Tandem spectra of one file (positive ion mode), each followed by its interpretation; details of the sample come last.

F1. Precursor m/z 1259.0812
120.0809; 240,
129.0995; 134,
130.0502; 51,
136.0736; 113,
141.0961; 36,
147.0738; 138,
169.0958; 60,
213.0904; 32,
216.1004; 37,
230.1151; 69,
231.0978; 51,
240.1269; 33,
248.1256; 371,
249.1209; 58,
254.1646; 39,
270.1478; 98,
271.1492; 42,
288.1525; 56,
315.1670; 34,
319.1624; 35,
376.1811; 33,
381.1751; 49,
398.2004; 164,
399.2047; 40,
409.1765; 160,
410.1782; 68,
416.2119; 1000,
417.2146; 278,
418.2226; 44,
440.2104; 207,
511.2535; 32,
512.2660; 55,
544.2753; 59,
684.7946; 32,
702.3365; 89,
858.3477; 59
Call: By mass alone: 130.0502 C5H8NO3+, 120.0809 C8H10N+. Retention time: 337 s.

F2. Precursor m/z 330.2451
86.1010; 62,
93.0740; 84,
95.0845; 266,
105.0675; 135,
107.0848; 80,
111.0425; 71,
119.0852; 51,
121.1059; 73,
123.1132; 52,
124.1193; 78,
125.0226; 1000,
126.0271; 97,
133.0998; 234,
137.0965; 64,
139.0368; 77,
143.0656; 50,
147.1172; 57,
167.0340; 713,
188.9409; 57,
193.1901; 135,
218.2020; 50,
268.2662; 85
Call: By mass alone: 147.1172 C11H15+, 137.0965 C9H13O+, 119.0852 C9H11+, 107.0848 C8H11+. Retention time: 350 s.

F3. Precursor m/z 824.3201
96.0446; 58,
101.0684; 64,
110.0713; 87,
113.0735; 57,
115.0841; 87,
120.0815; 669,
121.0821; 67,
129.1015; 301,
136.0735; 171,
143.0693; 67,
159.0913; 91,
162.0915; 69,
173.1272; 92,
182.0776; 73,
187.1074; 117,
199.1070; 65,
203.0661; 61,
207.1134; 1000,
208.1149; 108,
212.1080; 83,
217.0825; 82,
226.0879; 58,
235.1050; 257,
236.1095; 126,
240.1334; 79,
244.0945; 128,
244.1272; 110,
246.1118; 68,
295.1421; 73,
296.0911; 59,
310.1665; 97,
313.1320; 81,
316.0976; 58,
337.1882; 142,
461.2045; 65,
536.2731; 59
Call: By mass alone: 120.0815 C8H10N+, 96.0446 C5H6NO+. Retention time: 312 s.

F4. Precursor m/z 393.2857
208.1407; 12,
209.1263; 70 <C11H17N2O2+>,
210.1298; 13,
218.1297; 24,
275.1755; 50 <C16H23N2O2+>,
292.2002; 116 <C16H26N3O2+>,
293.1861; 109 <C16H25N2O3+>,
294.1876; 23,
302.1838; 171,
303.1884; 40,
358.2435; 25,
376.1569; 11,
376.2564; 1000 <C21H34N3O3+ (loss of NH3)>,
377.2600; 225,
378.2613; 24
Call: [M+NH4]+ of C21H33N3O3; best candidate, uncertain: CC(C)(C)C(=O)Nc1cc(NC(=O)C(C)(C)C)cc(NC(=O)C(C)(C)C)c1. Likely class: Benzene and substituted derivatives. Estimated probability 0.67. Retention time: 329 s.
Candidates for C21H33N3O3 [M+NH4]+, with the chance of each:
- 67% CC(C)(C)C(=O)Nc1cc(NC(=O)C(C)(C)C)cc(NC(=O)C(C)(C)C)c1
- 5% N-[3,5-bis(2-methylbutanoylamino)phenyl]-2-methylbutanamide, CCC(C)C(=O)Nc1cc(NC(=O)C(C)CC)cc(NC(=O)C(C)CC)c1
- 28% none of these

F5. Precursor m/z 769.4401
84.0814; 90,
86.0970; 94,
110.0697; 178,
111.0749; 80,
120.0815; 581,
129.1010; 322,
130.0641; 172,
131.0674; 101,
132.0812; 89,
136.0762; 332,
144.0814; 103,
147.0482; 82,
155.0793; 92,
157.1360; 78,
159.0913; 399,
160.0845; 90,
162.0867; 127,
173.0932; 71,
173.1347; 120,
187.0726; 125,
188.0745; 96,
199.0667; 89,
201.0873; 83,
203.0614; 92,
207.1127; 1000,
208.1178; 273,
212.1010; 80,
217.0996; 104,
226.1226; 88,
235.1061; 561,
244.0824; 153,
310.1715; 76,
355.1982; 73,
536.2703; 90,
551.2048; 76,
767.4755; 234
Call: By mass alone: 144.0814 C10H10N+, 136.0762 C8H10NO+, 132.0812 C9H10N+, 130.0641 C9H8N+, 120.0815 C8H10N+, 86.0970 C5H12N+, 84.0814 C5H10N+. Retention time: 334 s.

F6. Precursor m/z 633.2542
162.0934; 25,
163.0816; 33,
188.0665; 39,
190.0874; 66,
205.0968; 118 <C11H13N2O2+>,
229.0968; 56 <C13H13N2O2+>,
231.1140; 42,
240.0856; 26,
255.1101; 97,
256.1169; 28,
267.1182; 27,
271.1064; 27,
271.1448; 28,
273.1190; 69,
282.1308; 30,
284.1164; 33,
285.1218; 60 <C16H17N2O3+>,
286.1299; 62,
287.1371; 26,
299.1386; 1000 <C17H19N2O3+>,
300.1415; 176,
301.1198; 113,
302.1242; 36,
315.1291; 44 <C12H19N4O6+>,
317.1088; 50 <C11H17N4O7+>,
326.1304; 60,
327.0874; 40,
327.1216; 67,
365.1440; 24,
369.1421; 39,
399.1493; 28,
427.1453; 87,
428.1647; 29,
429.1650; 87,
515.2218; 27,
633.2502; 211 <C33H37N4O9+ precursor>
Call: Ion formula probably C33H37N4O9+. Estimated probability 0.54. Retention time: 315 s.

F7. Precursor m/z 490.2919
104.1043; 246,
146.9810; 120 <C2H5NaO4P+>,
184.0721; 157,
285.2442; 338 <C20H31N+•>,
349.1326; 58,
431.2180; 1000 <C19H37NaO7P+ (loss of C3H9N)>,
432.2209; 132,
433.2348; 52
Call: Tentatively the lipid LPC 14:0 (C22H46NO7P, [M+Na]+). Estimated probability 0.69. Retention time: 356 s.

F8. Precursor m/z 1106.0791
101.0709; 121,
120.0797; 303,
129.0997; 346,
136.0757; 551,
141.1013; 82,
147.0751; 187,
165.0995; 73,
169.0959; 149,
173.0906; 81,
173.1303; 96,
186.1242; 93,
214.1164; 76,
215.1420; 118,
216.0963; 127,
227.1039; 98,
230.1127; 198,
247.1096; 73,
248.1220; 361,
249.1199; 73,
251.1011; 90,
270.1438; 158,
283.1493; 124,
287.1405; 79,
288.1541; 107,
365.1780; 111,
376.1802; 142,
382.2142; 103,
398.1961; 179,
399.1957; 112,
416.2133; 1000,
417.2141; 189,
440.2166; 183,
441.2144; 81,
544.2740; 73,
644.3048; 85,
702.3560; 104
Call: By mass alone: 147.0751 C5H11N2O3+, 101.0709 C4H9N2O+. Retention time: 334 s.

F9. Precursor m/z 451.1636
82.9900; 26,
83.0487; 64 <C5H7O+>,
101.0564; 47,
117.0084; 240,
135.0197; 146 <C4H8O3P+>,
147.0199; 117 <C5H8O3P+>,
147.1190; 75,
165.0008; 25,
165.0301; 417 <C5H10O4P+>,
166.0356; 35,
175.0145; 1000 <C6H8O4P+>,
176.0182; 50,
181.0255; 165 <C5H10O5P+>,
193.0248; 41 <C6H10O5P+>,
227.0470; 166,
231.0782; 200,
239.0444; 36,
241.0591; 30,
257.0536; 39,
275.0663; 233,
276.0649; 44,
283.1071; 51 <C14H20O4P+>,
313.1164; 153,
314.1254; 27,
321.0272; 159 <C11H15O7P2+>,
331.0501; 30,
331.1299; 837,
332.1314; 167,
339.0438; 84,
340.0507; 31,
377.0914; 306 <C15H23O7P2+ (loss of C4H10O)>,
378.0928; 89,
387.1913; 41,
395.1000; 279 <C15H25O8P2+ (loss of C4H8)>,
396.1024; 48,
433.1564; 43
Call: Ion formula probably C19H33O8P2+. Estimated probability 0.61. Retention time: 298 s.

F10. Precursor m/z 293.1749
91.0549; 107 <C7H7+>,
104.0998; 56,
117.0649; 84,
131.0436; 92,
143.0856; 140 <C11H11+>,
145.1017; 473 <C11H13+>,
173.0959; 1000 <C12H13O+>,
174.0958; 186,
175.1000; 57,
184.0734; 108,
189.0003; 56,
201.0945; 104,
247.1185; 85
Call: Likely formula C17H24O4 ([M+H]+, ion C17H25O4+). Estimated probability 0.87. Retention time: 359 s.
Candidates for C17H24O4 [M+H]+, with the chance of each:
- 7% diethyl 2-benzylhexanedioate, CCOC(=O)CCCC(Cc1ccccc1)C(=O)OCC
- 4% diethyl 2-ethyl-2-(2-phenylethyl)propanedioate, CCOC(=O)C(CC)(CCc1ccccc1)C(=O)OCC
- 89% none of these

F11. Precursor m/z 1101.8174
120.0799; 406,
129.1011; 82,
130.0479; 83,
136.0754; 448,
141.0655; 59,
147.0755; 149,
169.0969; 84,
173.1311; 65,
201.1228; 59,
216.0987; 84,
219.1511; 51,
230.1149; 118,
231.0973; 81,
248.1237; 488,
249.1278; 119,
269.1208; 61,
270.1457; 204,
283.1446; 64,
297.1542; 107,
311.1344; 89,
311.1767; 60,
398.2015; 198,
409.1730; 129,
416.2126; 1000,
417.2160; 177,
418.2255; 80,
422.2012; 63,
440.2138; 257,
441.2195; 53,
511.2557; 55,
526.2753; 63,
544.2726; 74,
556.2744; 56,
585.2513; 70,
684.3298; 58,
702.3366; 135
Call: By mass alone: 147.0755 C5H11N2O3+, 120.0799 C8H10N+. Retention time: 337 s.

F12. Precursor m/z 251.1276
111.0433; 75 <C6H7O2+>,
121.0260; 53,
135.0128; 68,
135.0440; 546 <C8H7O2+>,
137.0563; 41,
139.0395; 619 <C7H7O3+>,
140.0506; 77,
153.0539; 556 <C8H9O3+ (loss of C6H10O)>,
164.9860; 55,
167.0714; 39,
173.0963; 40,
209.1163; 1000 <C12H17O3+ (loss of C2H2O)>,
210.1203; 208
Call: Likely formula C14H18O4 ([M+H]+, ion C14H19O4+). Estimated probability 0.78. Retention time: 324 s.

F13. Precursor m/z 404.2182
83.0494; 12,
101.0584; 18,
147.1141; 21,
175.0148; 979 <C6H8O4P+>,
176.0173; 41,
181.0242; 36,
193.0268; 45,
227.0434; 64,
228.0535; 16,
231.0770; 218 <C10H16O4P+>,
232.0809; 22,
275.0678; 218 <C11H16O6P+>,
276.0696; 29,
331.1292; 1000 <C15H24O6P+ (loss of C4H11N)>,
332.1331; 99,
333.1379; 14,
379.1203; 17,
387.1888; 100,
388.1960; 13
Call: Ion formula probably C19H35NO6P+. Estimated probability 0.64. Retention time: 339 s.
Candidates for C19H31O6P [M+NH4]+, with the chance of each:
- 16% CC(C)(C)c1ccc(OP2(=O)OCC(CO)(CO)CO2)c(C(C)(C)C)c1 (in silico)
- 84% none of these

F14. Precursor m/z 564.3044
104.1075; 460 <C5H14NO+>,
146.9807; 166 <C2H5NaO4P+>,
181.0208; 63,
184.0754; 238,
323.0901; 44,
381.2436; 60 <C25H33O3+>,
505.1288; 49,
505.2302; 1000 <C25H39NaO7P+ (loss of C3H9N)>,
506.2395; 118 <C25H40NaO7P+•>,
507.2390; 74
Call: Probably LPC 20:5, C28H48NO7P, as [M+Na]+. Estimated probability 0.72. Retention time: 363 s.

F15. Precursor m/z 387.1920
147.1164; 29,
175.0149; 1000 <C6H8O4P+>,
176.0185; 59,
181.0249; 15,
193.0257; 40,
227.0464; 66 <C10H12O4P+>,
231.0785; 103 <C10H16O4P+>,
275.0682; 128 <C11H16O6P+>,
276.0699; 12,
331.1296; 322 <C15H24O6P+ (loss of C4H8)>,
332.1332; 43
Call: Ion formula probably C19H32O6P+. Estimated probability 0.66. Retention time: 338 s.
Candidates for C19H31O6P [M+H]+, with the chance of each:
- 18% CC(C)(C)c1ccc(OP2(=O)OCC(CO)(CO)CO2)c(C(C)(C)C)c1 (in silico)
- 82% none of these

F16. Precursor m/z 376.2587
82.0650; 7,
124.0884; 5,
125.0697; 51 <C6H9N2O+>,
126.0540; 44 <C6H8NO2+>,
135.0568; 7,
174.0985; 10,
186.9227; 7,
191.1223; 16,
208.1452; 81,
209.1291; 339 <C11H17N2O2+>,
210.1283; 34,
218.1290; 133 <C12H16N3O+>,
219.1145; 42,
258.1878; 6,
259.1637; 8,
260.1450; 8,
260.1627; 9,
262.2542; 82,
263.2527; 10,
274.1918; 28,
275.1754; 176 <C16H23N2O2+ from *c1cc(NC(=O)C(C)(C)C)cc(NC(=O)C(C)(C)C)c1>,
276.1317; 6,
276.1802; 20,
290.2124; 14,
292.2014; 418 <C16H26N3O2+ from *Nc1cc(NC(=O)C(C)(C)C)cc(NC(=O)C(C)(C)C)c1>,
293.1872; 184,
294.1882; 23,
302.1858; 414 <C17H24N3O2+ (loss of C4H10O)>,
303.1891; 65,
343.2239; 14,
358.2508; 25,
376.2597; 1000 <C21H34N3O3+ precursor>
Call: Likely CC(C)(C)C(=O)Nc1cc(NC(=O)C(C)(C)C)cc(NC(=O)C(C)(C)C)c1 (C21H33N3O3, [M+H]+). Estimated probability 0.70. Retention time: 328 s.
Candidates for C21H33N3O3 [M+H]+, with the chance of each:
- 70% CC(C)(C)C(=O)Nc1cc(NC(=O)C(C)(C)C)cc(NC(=O)C(C)(C)C)c1
- 30% none of these

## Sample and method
Source: Homo sapiens
MS platform: maXis
Material: plasma
Title: S aureus infection biomarkers
